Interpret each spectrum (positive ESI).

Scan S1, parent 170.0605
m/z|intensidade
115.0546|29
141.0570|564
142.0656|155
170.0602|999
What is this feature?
Neutral losses: CO to 142.0656. C11H8NO+; most likely C11H7NO as [M+H]+. No structure assigned. Confidence 0.82. Retention time: 157 s.

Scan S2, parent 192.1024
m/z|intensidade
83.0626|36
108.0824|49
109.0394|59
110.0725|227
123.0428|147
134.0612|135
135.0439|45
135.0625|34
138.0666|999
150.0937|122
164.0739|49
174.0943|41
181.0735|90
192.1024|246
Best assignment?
Composition C11H14NO2+; not identified further. This scan alone may not settle the call. Retention time: 158 s.

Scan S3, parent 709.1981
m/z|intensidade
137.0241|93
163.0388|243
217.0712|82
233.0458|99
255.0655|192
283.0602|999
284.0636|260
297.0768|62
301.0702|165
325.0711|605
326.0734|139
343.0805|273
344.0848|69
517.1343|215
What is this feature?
C32H37O18+; most likely C32H36O18 as [M+H]+. No structure assigned. Confidence 0.84. Retention time: 162 s.

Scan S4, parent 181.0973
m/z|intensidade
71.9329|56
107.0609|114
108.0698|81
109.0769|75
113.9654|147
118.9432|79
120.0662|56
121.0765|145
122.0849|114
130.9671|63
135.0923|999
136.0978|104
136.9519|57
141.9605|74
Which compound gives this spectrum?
Neutral losses: CH2O2 to 135.0923, C2H4O2 to 121.0765. Best ion formula, uncertain: C9H13N2O2+. The call may need more than this one scan. Confidence 0.83. Retention time: 154 s.

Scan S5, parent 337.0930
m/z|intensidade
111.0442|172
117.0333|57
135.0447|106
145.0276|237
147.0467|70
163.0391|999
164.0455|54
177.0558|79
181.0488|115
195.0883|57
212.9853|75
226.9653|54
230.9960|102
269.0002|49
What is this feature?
Best ion formula, uncertain: C16H17O8+. Another ion of the same compound would help confirm this. Confidence 0.53. Retention time: 161 s.

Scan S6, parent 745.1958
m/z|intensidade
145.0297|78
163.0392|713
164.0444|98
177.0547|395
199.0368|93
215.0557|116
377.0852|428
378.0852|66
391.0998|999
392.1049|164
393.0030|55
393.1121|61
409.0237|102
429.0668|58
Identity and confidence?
C33H38NaO18+; most likely C33H38O18 as [M+Na]+. No structure assigned. Confidence 0.87. Retention time: 140 s.

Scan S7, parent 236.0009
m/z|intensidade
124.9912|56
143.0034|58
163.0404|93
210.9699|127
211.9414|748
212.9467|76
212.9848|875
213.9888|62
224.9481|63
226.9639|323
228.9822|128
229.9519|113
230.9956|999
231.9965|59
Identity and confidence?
Reads as inorganic or metal-containing ion. Confidence 0.80. Retention time: 132 s.

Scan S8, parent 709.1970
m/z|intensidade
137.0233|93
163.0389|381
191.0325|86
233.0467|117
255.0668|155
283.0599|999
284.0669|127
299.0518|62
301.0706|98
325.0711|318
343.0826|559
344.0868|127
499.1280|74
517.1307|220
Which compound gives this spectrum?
C32H37O18+; most likely C32H36O18 as [M+H]+. No structure assigned. Confidence 0.82. Retention time: 143 s.

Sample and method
Source given for the study: food metagenome
Instrument: maXis
Preparation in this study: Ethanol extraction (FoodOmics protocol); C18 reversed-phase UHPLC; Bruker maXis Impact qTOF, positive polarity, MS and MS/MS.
Extract: ethanol
Method: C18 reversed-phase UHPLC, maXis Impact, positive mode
Material: coffee
Study: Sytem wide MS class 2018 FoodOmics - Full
